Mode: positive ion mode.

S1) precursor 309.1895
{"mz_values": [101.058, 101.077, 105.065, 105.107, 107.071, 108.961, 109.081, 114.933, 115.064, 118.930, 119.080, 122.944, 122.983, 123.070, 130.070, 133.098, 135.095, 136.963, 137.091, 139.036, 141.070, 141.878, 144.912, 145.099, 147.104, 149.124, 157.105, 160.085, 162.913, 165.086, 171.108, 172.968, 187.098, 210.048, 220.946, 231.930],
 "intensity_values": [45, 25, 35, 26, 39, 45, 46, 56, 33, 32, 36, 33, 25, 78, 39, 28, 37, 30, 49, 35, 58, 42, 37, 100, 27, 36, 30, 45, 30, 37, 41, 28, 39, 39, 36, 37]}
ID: Fragments with one fitting formula: 107.071 C4H11O3+. No formula scored well. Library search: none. RT 1697 s.

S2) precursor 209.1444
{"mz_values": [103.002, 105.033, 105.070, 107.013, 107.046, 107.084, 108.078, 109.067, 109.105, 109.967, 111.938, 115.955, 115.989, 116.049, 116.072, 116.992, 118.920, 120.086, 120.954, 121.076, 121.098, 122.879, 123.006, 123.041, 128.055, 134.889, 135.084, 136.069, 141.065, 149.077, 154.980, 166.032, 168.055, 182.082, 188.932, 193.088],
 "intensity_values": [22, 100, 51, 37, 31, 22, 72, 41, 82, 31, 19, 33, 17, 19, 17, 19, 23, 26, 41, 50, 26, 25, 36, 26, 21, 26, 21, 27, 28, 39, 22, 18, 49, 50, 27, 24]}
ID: No formula scored well. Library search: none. RT 1678 s.

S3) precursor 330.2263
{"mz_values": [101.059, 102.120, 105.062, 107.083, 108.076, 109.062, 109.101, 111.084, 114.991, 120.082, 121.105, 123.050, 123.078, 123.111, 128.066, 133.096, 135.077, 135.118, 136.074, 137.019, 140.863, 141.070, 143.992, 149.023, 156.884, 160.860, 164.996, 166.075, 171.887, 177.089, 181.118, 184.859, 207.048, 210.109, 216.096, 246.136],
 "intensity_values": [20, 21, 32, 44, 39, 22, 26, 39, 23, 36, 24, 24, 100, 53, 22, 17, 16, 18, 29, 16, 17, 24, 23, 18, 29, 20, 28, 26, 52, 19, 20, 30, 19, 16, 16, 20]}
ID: Fragments with one fitting formula: 141.070 C11H9+, 109.101 C8H13+. No formula scored well. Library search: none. RT 1663 s.

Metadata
Listed for the study as a whole: rat, mouse
Acquired on: 6530 QTOF/MS
Preparation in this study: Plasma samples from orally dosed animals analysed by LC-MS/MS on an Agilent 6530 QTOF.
Time: 1 h
Material: plasma
Study: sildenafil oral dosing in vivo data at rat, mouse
